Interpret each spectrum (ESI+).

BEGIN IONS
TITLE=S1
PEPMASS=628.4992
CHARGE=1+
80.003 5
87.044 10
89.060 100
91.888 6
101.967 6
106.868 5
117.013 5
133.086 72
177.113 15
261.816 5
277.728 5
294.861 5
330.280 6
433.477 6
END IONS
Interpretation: [M+NH4]+ of C32H66O10; a weak lead is CCCCCCCCCCCCCCOCCOCCOCCOCCOCCOCCOCCOCCOCCO or something close to it. Confidence 0.63. Eluted at 389 s.
Assigned peaks: 433.477 C31H61+; 330.280 C22H36NO+; 177.113 C8H17O4+; 133.086 C6H13O3+; 89.060 C4H9O2+; 87.044 C4H7O2+
Possible structures for C32H66O10 [M+NH4]+ (probability): 63% CCCCCCCCCCCCCCOCCOCCOCCOCCOCCOCCOCCOCCOCCO; 37% other

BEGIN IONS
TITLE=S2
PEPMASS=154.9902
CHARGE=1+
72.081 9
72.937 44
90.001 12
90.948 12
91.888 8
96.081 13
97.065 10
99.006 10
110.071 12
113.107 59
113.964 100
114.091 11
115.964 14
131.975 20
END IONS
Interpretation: Likely inorganic or metal-containing ion. Confidence 0.80. Eluted at 389 s.

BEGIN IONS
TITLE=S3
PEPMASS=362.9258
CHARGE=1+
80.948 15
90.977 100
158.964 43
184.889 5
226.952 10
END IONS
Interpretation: Reads as salt cluster ion (C5H5O10Na6+). Confidence 0.94. Eluted at 389 s.

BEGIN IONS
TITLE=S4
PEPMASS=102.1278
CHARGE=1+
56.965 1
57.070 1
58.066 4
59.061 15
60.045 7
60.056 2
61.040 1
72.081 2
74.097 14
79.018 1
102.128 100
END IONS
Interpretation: The ion is C6H16N+. Eluted at 393 s.

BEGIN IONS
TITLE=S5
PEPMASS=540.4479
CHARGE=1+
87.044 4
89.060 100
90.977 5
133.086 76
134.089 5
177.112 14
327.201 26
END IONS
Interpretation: [M+NH4]+ of C28H58O8; a weak lead is CCCCCCCCCCCCCCOCCOCCOCCOCCOCCOCCOCCO or something close to it. Confidence 0.59. Eluted at 392 s.
Assigned peaks: 327.201 C14H31O8+; 87.044 C4H7O2+
Possible structures for C28H58O8 [M+NH4]+ (probability): 59% CCCCCCCCCCCCCCOCCOCCOCCOCCOCCOCCOCCO; 41% other

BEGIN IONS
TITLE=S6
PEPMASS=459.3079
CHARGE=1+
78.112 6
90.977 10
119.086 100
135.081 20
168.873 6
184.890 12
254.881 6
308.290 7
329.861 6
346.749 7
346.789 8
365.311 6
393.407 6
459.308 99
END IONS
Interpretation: Ion C26H44NaO5+, likely [M+Na]+ of C26H44O5; structure open. This ion alone may not settle the call. Confidence 0.89. Eluted at 400 s.
Assigned peaks: 459.308 C26H44NaO5+ (precursor); 135.081 C9H11O+; 119.086 C9H11+

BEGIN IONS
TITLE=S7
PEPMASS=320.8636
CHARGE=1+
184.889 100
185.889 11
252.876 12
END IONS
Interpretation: Likely inorganic or metal-containing ion. Confidence 0.80. Eluted at 427 s.

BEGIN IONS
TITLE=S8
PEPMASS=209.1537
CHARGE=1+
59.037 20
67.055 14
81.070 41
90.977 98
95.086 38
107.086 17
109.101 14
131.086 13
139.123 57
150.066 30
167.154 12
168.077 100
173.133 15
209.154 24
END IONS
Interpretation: Ion formula probably C13H21O2+. Some main peaks are unassigned, so the spectrum may be mixed. Eluted at 419 s.

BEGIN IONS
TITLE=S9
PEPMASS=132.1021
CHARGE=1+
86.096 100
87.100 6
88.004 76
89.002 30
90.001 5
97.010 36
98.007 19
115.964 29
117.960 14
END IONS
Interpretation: Ion C6H14NO2+, likely [M+H]+ of C6H13NO2; structure open. Some main peaks are unassigned, so the spectrum may be mixed. Eluted at 405 s.

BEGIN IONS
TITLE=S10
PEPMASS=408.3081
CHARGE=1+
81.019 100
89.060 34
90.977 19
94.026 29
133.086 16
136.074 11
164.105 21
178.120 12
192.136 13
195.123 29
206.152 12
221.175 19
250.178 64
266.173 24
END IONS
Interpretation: Ion formula probably C22H43NNaO4+. Confidence 0.59. Eluted at 412 s.
Assigned peaks: 266.173 C13H25NNaO3+; 250.178 C13H25NNaO2+; 221.175 C11H25O4+; 206.152 C11H21NNaO+; 192.136 C10H19NNaO+; 178.120 C9H17NNaO+; 164.105 C8H15NNaO+; 136.074 C6H11NNaO+; 94.026 C3H5NNaO+; 81.019 CH5O4+

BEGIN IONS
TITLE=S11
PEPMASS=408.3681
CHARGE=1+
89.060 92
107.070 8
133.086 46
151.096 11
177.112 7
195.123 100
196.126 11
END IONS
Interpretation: [M+NH4]+ of C22H46O5; a weak lead is 2-[2-[2-(2-tetradecoxyethoxy)ethoxy]ethoxy]ethanol, CCCCCCCCCCCCCCOCCOCCOCCOCCO or something close to it. Confidence 0.64. Eluted at 396 s.
Assigned peaks: 195.123 C8H19O5+; 151.096 C6H15O4+; 107.070 C4H11O3+
Possible structures for C22H46O5 [M+NH4]+ (probability): 64% 2-[2-[2-(2-tetradecoxyethoxy)ethoxy]ethoxy]ethanol, CCCCCCCCCCCCCCOCCOCCOCCOCCO; 36% other

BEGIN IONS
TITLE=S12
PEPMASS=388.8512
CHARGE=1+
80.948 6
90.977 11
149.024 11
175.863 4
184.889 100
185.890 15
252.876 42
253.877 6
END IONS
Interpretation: Likely inorganic or metal-containing ion. Confidence 0.80. Eluted at 404 s.

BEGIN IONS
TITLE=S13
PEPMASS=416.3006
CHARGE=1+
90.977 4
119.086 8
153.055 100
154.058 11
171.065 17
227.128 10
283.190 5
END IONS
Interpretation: Ion formula probably C22H42NO6+. Confidence 0.59. Eluted at 401 s.
Assigned peaks: 283.190 C16H27O4+; 227.128 C12H19O4+; 171.065 C8H11O4+; 153.055 C8H9O3+; 119.086 C9H11+

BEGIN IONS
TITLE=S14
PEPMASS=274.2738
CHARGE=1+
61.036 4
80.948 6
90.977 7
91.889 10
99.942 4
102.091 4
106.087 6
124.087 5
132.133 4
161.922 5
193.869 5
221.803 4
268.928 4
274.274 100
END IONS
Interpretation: Ion formula probably C16H36NO2+. Eluted at 401 s.

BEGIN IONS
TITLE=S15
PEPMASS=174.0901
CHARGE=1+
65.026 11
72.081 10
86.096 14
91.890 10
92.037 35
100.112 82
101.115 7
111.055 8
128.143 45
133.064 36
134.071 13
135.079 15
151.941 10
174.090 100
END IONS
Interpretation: Small ions: 134.071 C7H8N3+, 100.112 C6H14N+, 86.096 C5H12N+, 72.081 C4H10N+. Often a marker: 86.096 (leucine or isoleucine immonium); isomers are possible. No confident formula. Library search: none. Eluted at 413 s.

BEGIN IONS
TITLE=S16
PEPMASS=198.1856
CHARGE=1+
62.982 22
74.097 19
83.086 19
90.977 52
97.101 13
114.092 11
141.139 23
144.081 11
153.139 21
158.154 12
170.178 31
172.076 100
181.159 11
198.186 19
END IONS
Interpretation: Ion formula probably C12H24NO+. The call may need more than this one scan. Some main peaks are unassigned, so the spectrum may be mixed. Eluted at 418 s.

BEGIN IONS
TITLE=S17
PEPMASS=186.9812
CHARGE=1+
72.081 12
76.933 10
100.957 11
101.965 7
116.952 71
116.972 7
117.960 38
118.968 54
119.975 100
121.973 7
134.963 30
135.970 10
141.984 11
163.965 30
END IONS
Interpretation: Likely inorganic or metal-containing ion. Confidence 0.80. Eluted at 392 s.

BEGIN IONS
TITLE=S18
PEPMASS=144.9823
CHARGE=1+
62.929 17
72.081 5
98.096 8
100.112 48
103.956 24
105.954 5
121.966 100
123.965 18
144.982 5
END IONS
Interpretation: Likely inorganic or metal-containing ion. A better scan would help confirm this. Confidence 0.78. Eluted at 389 s.

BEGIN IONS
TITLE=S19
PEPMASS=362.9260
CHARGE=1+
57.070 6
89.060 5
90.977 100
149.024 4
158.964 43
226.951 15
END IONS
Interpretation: Reads as salt cluster ion (C5H5O10Na6+). Confidence 0.94. Eluted at 427 s.

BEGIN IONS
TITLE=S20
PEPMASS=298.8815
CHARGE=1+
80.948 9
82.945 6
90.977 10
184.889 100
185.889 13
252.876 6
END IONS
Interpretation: Likely inorganic or metal-containing ion. Confidence 0.80. Eluted at 404 s.

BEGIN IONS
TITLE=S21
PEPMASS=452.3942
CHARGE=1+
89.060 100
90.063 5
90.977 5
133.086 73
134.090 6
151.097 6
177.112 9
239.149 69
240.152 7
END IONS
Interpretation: Likely CCCCCCCCCCCCCCOCCOCCOCCOCCOCCO or a close isomer (C24H50O6, [M+NH4]+). Confidence 0.74. Eluted at 395 s.
Assigned peaks: 239.149 C10H23O6+; 151.097 C6H15O4+
Possible structures for C24H50O6 [M+NH4]+ (probability): 74% CCCCCCCCCCCCCCOCCOCCOCCOCCOCCO; 26% other

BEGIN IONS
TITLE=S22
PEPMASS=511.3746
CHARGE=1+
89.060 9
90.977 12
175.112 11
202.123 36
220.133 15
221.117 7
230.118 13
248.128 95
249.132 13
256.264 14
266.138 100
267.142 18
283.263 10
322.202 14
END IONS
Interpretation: Small ions: 89.060 C4H9O2+. Tentative formulas, best first: C28H51N2O6+ (score 0.33, explains 76%). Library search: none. Eluted at 416 s.

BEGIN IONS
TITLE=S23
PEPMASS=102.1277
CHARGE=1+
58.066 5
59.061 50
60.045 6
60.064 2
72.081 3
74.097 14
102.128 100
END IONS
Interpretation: The ion is C6H16N+. Eluted at 424 s.

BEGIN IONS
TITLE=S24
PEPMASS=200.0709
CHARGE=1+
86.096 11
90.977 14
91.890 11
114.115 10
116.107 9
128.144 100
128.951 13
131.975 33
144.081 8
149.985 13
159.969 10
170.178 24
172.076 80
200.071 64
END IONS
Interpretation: Ion formula probably C12H10NO2+. The call may need more than this one scan. Some main peaks are unassigned, so the spectrum may be mixed. Eluted at 387 s.

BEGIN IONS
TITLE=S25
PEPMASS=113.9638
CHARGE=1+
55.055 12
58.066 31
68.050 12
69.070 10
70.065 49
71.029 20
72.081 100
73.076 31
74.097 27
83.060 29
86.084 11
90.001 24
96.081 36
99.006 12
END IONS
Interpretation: No confident formula. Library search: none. Eluted at 403 s.

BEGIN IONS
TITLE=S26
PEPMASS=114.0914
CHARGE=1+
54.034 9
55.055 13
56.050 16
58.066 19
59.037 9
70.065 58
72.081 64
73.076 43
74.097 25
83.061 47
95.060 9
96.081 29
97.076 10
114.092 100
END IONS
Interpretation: Ion C6H12NO+, likely [M+H]+ of C6H11NO; structure open. Confidence 0.77. Eluted at 413 s.
Assigned peaks: 114.092 C6H12NO+ (precursor); 96.081 C6H10N+ (loss of H2O); 72.081 C4H10N+ (loss of C2H2O); 70.065 C4H8N+ (loss of C2H4O); 58.066 C3H8N+ (loss of C3H4O); 56.050 C3H6N+ (loss of C3H6O); 55.055 C4H7+ (loss of C2H5NO); 54.034 C3H4N+ (loss of C3H8O)

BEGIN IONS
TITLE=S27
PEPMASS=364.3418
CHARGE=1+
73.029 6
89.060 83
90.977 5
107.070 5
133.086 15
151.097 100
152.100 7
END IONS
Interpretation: [M+NH4]+ of C20H42O4; a weak lead is 2-[2-(2-tetradecoxyethoxy)ethoxy]ethanol, CCCCCCCCCCCCCCOCCOCCOCCO or something close to it. Confidence 0.52. Eluted at 399 s.
Assigned peaks: 151.097 C6H15O4+; 107.070 C4H11O3+; 73.029 C3H5O2+
Possible structures for C20H42O4 [M+NH4]+ (probability): 52% 2-[2-(2-tetradecoxyethoxy)ethoxy]ethanol, CCCCCCCCCCCCCCOCCOCCOCCO; 5% 2-[2-(2-tetradecan-2-yloxyethoxy)ethoxy]ethanol, CCCCCCCCCCCCC(C)OCCOCCOCCO; 43% other

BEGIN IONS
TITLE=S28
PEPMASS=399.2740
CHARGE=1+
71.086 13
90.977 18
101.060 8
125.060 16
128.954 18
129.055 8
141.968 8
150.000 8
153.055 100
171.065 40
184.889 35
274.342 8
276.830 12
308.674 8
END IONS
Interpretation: Ion formula probably C22H39O6+. This ion alone may not settle the call. Confidence 0.75. Eluted at 404 s.
Assigned peaks: 171.065 C8H11O4+; 153.055 C8H9O3+; 129.055 C6H9O3+; 125.060 C7H9O2+; 101.060 C5H9O2+; 71.086 C5H11+

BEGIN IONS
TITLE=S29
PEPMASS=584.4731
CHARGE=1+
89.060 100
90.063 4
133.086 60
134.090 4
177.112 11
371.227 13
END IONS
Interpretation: [M+NH4]+ of C30H62O9; a weak lead is CCCCCCCCCCCCCCOCCOCCOCCOCCOCCOCCOCCOCCO or something close to it. Likely class: Organooxygen compounds. Confidence 0.60. Eluted at 391 s.
Assigned peaks: 371.227 C16H35O9+; 177.112 C8H17O4+; 133.086 C6H13O3+; 89.060 C4H9O2+
Possible structures for C30H62O9 [M+NH4]+ (probability): 60% CCCCCCCCCCCCCCOCCOCCOCCOCCOCCOCCOCCOCCO; 40% other

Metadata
Organism or sample type: Paraprevotella clara
Instrument: Q Exactive
Preparation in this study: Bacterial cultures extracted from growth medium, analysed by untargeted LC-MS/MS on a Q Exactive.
Treatment: bile acids added
Strain: G000436895 | Paraprevotella clara DSM 19731
Material: bacterial culture
Time: 72 h
Data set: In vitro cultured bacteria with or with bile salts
